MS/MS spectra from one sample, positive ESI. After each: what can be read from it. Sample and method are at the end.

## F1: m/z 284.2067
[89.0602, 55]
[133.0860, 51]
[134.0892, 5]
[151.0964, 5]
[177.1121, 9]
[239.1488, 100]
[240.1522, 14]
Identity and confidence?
Tentatively 3,6,9,12,15-Pentaoxaheptadecan-1-ol, CCOCCOCCOCCOCCOCCO (C12H26O6, [M+NH4]+). Retention 1.0 min.
Assigned peaks: m/z 89.0602 C4H9O2+ | m/z 151.0964 C6H15O4+ | m/z 239.1488 C10H23O6+ (C2H7N lost)
Candidates for C12H26O6 [M+NH4]+, with the chance of each: 3,6,9,12,15-Pentaoxaheptadecan-1-ol, CCOCCOCCOCCOCCOCCO: 0.55 | not listed: 0.45

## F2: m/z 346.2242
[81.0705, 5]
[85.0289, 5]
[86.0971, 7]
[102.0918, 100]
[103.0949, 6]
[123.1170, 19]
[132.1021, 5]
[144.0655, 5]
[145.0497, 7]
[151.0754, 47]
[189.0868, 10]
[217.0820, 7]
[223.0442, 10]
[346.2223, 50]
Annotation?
Low-mass fragments fit 144.0655 C6H10NO3+, 132.1021 C6H14NO2+, 123.1170 C9H15+, 102.0918 C5H12NO+, 86.0971 C5H12N+. Retention 1.0 min.

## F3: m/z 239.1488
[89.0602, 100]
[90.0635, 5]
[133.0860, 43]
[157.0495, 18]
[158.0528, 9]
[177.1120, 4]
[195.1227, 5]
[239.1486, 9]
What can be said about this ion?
Tentatively pentaethylene glycol, OCCOCCOCCOCCOCCO (C10H22O6, [M+H]+). Retention 0.9 min.
Assigned peaks: m/z 89.0602 C4H9O2+ | m/z 177.1120 C8H17O4+ (C2H6O2 lost) | m/z 195.1227 C8H19O5+ (C2H4O lost) | m/z 239.1486 C10H23O6+ precursor
Candidates for C10H22O6 [M+H]+, with the chance of each: pentaethylene glycol, OCCOCCOCCOCCOCCO: 0.52 | not listed: 0.48

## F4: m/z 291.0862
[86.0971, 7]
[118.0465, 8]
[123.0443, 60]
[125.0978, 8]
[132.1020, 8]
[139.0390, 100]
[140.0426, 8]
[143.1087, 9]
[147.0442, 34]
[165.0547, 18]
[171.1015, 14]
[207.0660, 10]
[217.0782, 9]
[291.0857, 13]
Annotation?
Likely epicatechin, Oc1cc(O)c2c(c1)OC(c1ccc(O)c(O)c1)C(O)C2 (C15H14O6, [M+H]+). Retention 1.0 min.
Assigned peaks: m/z 123.0443 C7H7O2+ | m/z 139.0390 C7H7O3+ | m/z 147.0442 C9H7O2+ | m/z 165.0547 C9H9O3+ | m/z 207.0660 C11H11O4+ (C4H4O2 lost) | m/z 291.0857 C15H15O6+ precursor
Candidates for C15H14O6 [M+H]+, with the chance of each: epicatechin, Oc1cc(O)c2c(c1)OC(c1ccc(O)c(O)c1)C(O)C2: 0.79 | not listed: 0.21

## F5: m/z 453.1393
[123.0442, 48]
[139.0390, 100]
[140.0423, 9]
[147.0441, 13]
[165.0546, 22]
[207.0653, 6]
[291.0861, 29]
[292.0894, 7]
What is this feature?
Tentatively Catechin 7-O-glucopyranoside, OCC1OC(Oc2cc(O)c3c(c2)OC(c2ccc(O)c(O)c2)C(O)C3)C(O)C(O)C1O or a related isomer (C21H24O11, [M+H]+). Retention 1.0 min.
Assigned peaks: m/z 123.0442 C7H7O2+ | m/z 139.0390 C7H7O3+ | m/z 147.0441 C9H7O2+ | m/z 165.0546 C9H9O3+ | m/z 207.0653 C11H11O4+ | m/z 291.0861 C15H15O6+
Candidates for C21H24O11 [M+H]+, with the chance of each: Catechin 7-O-glucopyranoside, OCC1OC(Oc2cc(O)c3c(c2)OC(c2ccc(O)c(O)c2)C(O)C3)C(O)C(O)C1O: 0.50 | Catechin-5-O-glucoside, OCC1OC(Oc2cc(O)cc3c2CC(O)C(c2ccc(O)c(O)c2)O3)C(O)C(O)C1O: 0.17 | Catechin 4'-O-glucopyranoside, OCC1OC(Oc2ccc(C3Oc4cc(O)cc(O)c4CC3O)cc2O)C(O)C(O)C1O: 0.07 | Catechin 3'-glucoside, OCC1OC(Oc2cc(C3Oc4cc(O)cc(O)c4CC3O)ccc2O)C(O)C(O)C1O: 0.05 | not listed: 0.21

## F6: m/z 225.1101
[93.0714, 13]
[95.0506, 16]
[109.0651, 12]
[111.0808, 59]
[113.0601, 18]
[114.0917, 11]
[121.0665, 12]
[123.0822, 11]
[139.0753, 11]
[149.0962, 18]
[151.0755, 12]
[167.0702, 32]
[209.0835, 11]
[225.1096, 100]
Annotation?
Tentative composition C10H18NaO4+. A better scan would help confirm this. Retention 1.0 min.

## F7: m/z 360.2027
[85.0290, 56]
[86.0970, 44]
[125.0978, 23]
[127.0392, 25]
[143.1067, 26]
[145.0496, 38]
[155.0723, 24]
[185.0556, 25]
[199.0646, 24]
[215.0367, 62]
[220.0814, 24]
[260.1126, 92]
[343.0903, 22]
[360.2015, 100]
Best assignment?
Tentative composition C17H30NO7+. A better scan would help confirm this. Retention 0.9 min.
Assigned peaks: m/z 85.0290 C4H5O2+ | m/z 86.0970 C5H12N+ | m/z 127.0392 C6H7O3+ | m/z 143.1067 C8H15O2+ | m/z 145.0496 C6H9O4+ | m/z 155.0723 C11H9N+• | m/z 220.0814 C8H14NO6+ | m/z 260.1126 C11H18NO6+ | m/z 360.2015 C17H30NO7+ precursor

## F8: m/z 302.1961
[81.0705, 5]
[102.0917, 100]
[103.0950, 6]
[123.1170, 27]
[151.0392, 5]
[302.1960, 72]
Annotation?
Likely CC1(C)CC(OC(=O)CCC(=O)O)CC(C)(C)N1CCO (C15H27NO5, [M+H]+). Retention 0.9 min.
Assigned peaks: m/z 81.0705 C6H9+ | m/z 102.0917 C5H12NO+ | m/z 123.1170 C9H15+ | m/z 151.0392 C8H7O3+ | m/z 302.1960 C15H28NO5+ precursor
Candidates for C15H27NO5 [M+H]+, with the chance of each: CC1(C)CC(OC(=O)CCC(=O)O)CC(C)(C)N1CCO: 0.71 | not listed: 0.29

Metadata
Source given for the study: environmental samples
Instrument: Q-Exactive
Preparation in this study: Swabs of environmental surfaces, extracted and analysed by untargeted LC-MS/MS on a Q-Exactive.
Material: environmental swab
Setting: human habitat
Title: MS Human Habitat Group 2
Repository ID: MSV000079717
